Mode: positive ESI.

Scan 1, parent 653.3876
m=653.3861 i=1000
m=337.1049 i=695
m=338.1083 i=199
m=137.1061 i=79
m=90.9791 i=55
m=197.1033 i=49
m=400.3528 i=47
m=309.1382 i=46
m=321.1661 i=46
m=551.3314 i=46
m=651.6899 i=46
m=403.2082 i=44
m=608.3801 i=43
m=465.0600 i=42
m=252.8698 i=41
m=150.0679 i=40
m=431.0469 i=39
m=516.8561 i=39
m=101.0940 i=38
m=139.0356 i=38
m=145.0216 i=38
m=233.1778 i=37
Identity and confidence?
Best ion formula, uncertain: C35H57O11+. This scan alone may not settle the call. Confidence 0.56. Retention time: 9.5 min.
Fragment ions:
  m/z 337.1049 C20H17O5+
  m/z 653.3861 C35H57O11+ (precursor)

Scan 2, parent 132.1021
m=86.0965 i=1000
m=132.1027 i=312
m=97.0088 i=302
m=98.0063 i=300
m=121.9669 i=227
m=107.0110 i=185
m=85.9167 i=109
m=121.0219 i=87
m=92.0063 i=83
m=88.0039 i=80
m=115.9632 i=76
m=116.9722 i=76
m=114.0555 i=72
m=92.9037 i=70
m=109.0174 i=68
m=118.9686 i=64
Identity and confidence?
[M+H]+ of C6H13NO2; a weak lead is Leucine, CC(C)CC(N)C(=O)O or something close to it. Retention time: 9.9 min.

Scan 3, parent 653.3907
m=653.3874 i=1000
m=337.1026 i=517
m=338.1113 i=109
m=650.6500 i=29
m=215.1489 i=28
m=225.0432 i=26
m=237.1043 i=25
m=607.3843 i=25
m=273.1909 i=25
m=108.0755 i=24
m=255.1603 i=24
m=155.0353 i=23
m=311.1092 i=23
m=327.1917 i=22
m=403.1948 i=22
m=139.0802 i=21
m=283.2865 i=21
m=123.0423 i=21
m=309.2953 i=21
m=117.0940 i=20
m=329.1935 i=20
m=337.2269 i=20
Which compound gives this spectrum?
Best ion formula, uncertain: C35H57O11+. This scan alone may not settle the call. Retention time: 9.6 min.

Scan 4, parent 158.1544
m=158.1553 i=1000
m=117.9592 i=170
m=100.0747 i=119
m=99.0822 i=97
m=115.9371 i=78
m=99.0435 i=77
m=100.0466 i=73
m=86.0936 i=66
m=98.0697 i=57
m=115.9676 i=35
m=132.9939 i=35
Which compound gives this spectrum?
Likely formula C9H19NO ([M+H]+, ion C9H20NO+). Retention time: 9.8 min.

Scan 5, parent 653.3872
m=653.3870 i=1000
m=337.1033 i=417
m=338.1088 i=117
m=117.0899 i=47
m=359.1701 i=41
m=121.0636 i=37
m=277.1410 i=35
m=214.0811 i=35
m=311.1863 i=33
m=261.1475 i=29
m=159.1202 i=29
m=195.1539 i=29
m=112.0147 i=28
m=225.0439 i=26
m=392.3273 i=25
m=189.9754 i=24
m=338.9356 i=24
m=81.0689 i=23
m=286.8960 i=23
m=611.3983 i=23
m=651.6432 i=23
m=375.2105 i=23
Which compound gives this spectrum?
Best ion formula, uncertain: C35H57O11+. This scan alone may not settle the call. Retention time: 9.5 min.

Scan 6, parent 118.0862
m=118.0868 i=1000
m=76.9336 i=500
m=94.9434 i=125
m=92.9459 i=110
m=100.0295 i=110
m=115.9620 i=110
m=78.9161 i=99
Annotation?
Best ion formula, uncertain: C5H12NO2+. Retention time: 9.8 min.

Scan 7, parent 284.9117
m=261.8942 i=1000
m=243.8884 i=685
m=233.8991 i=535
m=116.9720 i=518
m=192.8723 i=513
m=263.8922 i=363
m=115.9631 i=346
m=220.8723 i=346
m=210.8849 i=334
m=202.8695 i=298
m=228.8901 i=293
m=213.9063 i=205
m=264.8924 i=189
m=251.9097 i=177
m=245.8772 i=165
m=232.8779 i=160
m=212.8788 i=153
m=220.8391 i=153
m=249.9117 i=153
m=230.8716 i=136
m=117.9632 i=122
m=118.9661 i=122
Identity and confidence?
Reads as inorganic or metal-containing ion. This scan alone may not settle the call. Confidence 0.76. Retention time: 9.9 min.

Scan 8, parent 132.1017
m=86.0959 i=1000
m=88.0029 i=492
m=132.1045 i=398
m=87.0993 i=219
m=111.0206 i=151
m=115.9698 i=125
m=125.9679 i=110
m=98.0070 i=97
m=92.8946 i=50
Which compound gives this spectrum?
Composition C6H14NO2+; not identified further. This scan alone may not settle the call. Retention time: 9.6 min.

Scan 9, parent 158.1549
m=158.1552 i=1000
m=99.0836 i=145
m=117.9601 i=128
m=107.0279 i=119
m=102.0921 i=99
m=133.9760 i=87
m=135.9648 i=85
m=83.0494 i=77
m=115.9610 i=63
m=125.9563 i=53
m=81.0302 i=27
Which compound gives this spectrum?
Best ion formula, uncertain: C9H20NO+. This scan alone may not settle the call. Retention time: 9.7 min.

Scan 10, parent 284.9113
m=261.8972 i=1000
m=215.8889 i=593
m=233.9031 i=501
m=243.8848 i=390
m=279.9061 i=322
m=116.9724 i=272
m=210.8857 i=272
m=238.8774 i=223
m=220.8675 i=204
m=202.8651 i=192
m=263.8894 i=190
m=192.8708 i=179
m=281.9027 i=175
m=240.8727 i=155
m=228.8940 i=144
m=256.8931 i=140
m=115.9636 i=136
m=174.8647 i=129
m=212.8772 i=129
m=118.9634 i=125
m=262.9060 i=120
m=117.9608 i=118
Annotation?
Reads as inorganic or metal-containing ion. This scan alone may not settle the call. Confidence 0.78. Retention time: 9.9 min.

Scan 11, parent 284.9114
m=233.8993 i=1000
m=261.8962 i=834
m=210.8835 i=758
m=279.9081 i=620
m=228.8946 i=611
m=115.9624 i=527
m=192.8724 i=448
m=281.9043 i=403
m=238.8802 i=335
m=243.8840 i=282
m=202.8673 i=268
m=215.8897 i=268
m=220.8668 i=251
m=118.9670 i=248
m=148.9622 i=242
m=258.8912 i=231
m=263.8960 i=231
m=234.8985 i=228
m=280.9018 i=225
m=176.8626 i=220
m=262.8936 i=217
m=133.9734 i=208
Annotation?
Reads as inorganic or metal-containing ion. This scan alone may not settle the call. Confidence 0.78. Retention time: 9.8 min.

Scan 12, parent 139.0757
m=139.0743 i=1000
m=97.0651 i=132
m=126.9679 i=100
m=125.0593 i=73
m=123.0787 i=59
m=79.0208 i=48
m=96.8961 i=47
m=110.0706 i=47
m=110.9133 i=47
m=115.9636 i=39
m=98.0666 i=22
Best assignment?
Likely formula C8H10O2 ([M+H]+, ion C8H11O2+). Retention time: 9.6 min.

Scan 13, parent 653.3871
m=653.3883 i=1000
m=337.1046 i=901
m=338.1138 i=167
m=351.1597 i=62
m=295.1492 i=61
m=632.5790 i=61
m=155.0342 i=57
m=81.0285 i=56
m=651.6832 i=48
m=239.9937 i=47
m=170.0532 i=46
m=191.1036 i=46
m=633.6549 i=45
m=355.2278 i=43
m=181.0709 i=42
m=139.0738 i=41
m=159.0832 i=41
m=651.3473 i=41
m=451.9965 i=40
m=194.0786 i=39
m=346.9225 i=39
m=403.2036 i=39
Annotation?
Best ion formula, uncertain: C35H57O11+. This scan alone may not settle the call. Retention time: 9.5 min.

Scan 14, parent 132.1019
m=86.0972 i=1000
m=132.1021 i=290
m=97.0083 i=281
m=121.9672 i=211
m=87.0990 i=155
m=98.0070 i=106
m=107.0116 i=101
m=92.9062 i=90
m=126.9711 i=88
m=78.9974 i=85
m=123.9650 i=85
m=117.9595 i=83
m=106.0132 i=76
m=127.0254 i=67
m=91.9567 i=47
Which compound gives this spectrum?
Likely formula C6H13NO2 ([M+H]+, ion C6H14NO2+). Class: Carboxylic acids and derivatives. This scan alone may not settle the call. Confidence 0.88. Retention time: 9.8 min.
Possible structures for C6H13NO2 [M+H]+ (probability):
  Leucine, CC(C)CC(N)C(=O)O 14%
  Isoleucine, CCC(C)C(N)C(=O)O 3%
  something else 83%
Fragment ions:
  m/z 86.0972 C5H12N+ (CH2O2 lost)
  m/z 132.1021 C6H14NO2+ (precursor)

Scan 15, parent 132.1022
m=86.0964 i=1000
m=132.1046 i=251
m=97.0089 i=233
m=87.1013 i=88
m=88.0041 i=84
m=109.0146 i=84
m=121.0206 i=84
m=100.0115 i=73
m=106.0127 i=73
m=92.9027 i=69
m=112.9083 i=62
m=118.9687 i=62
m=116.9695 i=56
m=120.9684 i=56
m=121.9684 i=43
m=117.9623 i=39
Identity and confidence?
Likely formula C6H13NO2 ([M+H]+, ion C6H14NO2+). Class: Carboxylic acids and derivatives. This scan alone may not settle the call. Confidence 0.93. Retention time: 9.7 min.
Possible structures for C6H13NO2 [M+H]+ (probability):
  Leucine, CC(C)CC(N)C(=O)O 47%
  Isoleucine, CCC(C)C(N)C(=O)O 6%
  something else 47%
Fragment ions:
  m/z 86.0964 C5H12N+ (CH2O2 lost)

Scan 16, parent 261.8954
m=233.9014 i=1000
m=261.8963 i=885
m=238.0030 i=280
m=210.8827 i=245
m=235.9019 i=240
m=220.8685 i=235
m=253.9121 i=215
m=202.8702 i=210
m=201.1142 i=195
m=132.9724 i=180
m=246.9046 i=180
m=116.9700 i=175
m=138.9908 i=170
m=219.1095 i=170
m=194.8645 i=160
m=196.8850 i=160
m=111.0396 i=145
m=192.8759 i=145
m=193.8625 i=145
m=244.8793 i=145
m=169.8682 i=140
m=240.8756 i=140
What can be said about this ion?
Best ion formula, uncertain: C4H2BrNNaO6+. This scan alone may not settle the call. Some main peaks are unassigned, so the spectrum may be mixed. Retention time: 9.7 min.

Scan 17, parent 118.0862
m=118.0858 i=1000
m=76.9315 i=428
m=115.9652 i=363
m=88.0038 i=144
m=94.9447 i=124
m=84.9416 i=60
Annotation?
Best ion formula, uncertain: C5H12NO2+. Retention time: 9.8 min.

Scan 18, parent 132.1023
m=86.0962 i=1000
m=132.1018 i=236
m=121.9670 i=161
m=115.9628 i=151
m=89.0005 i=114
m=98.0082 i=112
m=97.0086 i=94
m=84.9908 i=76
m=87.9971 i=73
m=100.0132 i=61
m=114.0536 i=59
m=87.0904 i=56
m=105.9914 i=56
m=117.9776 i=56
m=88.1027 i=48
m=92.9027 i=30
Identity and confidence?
[M+H]+ of C6H13NO2; a weak lead is Leucine, CC(C)CC(N)C(=O)O or something close to it. Class: Carboxylic acids and derivatives. This scan alone may not settle the call. Confidence 0.63. Retention time: 9.7 min.
Possible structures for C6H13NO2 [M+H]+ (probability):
  Leucine, CC(C)CC(N)C(=O)O 63%
  Isoleucine, CCC(C)C(N)C(=O)O 5%
  something else 32%
Fragment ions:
  m/z 86.0962 C5H12N+ (CH2O2 lost)
  m/z 132.1018 C6H14NO2+ (precursor)

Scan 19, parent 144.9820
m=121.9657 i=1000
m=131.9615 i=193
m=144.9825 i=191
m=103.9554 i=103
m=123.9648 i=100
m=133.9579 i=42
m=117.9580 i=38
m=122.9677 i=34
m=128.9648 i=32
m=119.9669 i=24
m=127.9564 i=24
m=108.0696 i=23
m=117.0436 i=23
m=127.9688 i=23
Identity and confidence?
Reads as inorganic or metal-containing ion. Confidence 0.80. Retention time: 9.9 min.

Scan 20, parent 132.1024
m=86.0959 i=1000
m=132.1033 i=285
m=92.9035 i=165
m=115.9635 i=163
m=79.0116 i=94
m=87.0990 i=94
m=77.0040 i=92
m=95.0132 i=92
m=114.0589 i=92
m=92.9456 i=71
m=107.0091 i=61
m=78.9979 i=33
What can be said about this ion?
Likely formula C6H13NO2 ([M+H]+, ion C6H14NO2+). Class: Carboxylic acids and derivatives. This scan alone may not settle the call. Confidence 0.92. Retention time: 9.5 min.
Possible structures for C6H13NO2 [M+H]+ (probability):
  Leucine, CC(C)CC(N)C(=O)O 47%
  Isoleucine, CCC(C)C(N)C(=O)O 6%
  something else 47%
Fragment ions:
  m/z 86.0959 C5H12N+ (CH2O2 lost)
  m/z 132.1033 C6H14NO2+ (precursor)

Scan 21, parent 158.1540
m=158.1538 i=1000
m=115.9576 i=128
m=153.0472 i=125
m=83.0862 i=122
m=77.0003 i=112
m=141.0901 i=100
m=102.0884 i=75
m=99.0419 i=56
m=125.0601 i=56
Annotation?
Best ion formula, uncertain: C9H20NO+. Retention time: 9.6 min.

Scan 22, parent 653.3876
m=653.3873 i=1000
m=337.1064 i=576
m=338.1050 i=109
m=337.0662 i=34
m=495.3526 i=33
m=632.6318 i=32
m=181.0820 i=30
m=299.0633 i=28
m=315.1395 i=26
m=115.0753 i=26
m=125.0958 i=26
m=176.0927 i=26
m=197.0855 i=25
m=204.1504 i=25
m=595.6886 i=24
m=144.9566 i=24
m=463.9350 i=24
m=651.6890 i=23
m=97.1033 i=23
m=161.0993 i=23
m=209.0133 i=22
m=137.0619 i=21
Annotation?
Best ion formula, uncertain: C35H57O11+. This scan alone may not settle the call. Confidence 0.67. Retention time: 9.5 min.
Fragment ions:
  m/z 115.0753 C6H11O2+
  m/z 125.0958 C8H13O+
  m/z 315.1395 C22H19O2+
  m/z 337.1064 C20H17O5+
  m/z 495.3526 C25H51O9+ (C10H6O2 lost)
  m/z 653.3873 C35H57O11+ (precursor)

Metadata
Instrument: maXis
Preparation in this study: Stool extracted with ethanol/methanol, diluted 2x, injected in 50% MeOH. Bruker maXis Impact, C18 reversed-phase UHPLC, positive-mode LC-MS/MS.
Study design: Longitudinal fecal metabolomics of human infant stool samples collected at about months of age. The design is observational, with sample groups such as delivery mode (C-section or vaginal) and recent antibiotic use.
Sample: run type: pooled QC
Dataset: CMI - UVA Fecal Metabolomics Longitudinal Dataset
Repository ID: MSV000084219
